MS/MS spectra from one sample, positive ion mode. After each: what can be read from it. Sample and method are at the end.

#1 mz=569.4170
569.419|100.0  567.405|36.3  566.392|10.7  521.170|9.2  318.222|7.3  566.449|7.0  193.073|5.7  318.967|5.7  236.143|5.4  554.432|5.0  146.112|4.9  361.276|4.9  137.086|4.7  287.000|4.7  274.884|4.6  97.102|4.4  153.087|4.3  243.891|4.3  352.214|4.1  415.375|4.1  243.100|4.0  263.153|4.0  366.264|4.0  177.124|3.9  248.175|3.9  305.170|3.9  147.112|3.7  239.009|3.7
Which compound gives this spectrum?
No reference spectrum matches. No formula scored well. Fragments with one fitting formula: 147.112 C6H15N2O2+, 97.102 C7H13+. It comes off at 11.3 min.

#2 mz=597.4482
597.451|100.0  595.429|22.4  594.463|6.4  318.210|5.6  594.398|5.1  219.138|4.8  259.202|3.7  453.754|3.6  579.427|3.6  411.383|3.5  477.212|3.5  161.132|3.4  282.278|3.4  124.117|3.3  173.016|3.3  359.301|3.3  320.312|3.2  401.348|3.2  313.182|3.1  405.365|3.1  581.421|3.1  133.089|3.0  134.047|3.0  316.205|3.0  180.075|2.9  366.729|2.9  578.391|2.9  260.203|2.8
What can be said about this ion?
Tentative composition C36H62NaO5+. Another ion of the same compound would help confirm this. It comes off at 11.3 min.

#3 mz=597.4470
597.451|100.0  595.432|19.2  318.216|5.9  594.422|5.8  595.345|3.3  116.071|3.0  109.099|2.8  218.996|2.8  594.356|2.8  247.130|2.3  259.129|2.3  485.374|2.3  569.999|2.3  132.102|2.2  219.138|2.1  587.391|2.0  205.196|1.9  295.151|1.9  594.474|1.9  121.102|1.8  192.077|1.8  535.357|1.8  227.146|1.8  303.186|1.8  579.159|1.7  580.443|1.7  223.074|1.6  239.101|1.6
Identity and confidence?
Tentative composition C36H62NaO5+. Another ion of the same compound would help confirm this. It comes off at 11.3 min.

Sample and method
Source: Mus musculus
Instrument: maXis
Preparation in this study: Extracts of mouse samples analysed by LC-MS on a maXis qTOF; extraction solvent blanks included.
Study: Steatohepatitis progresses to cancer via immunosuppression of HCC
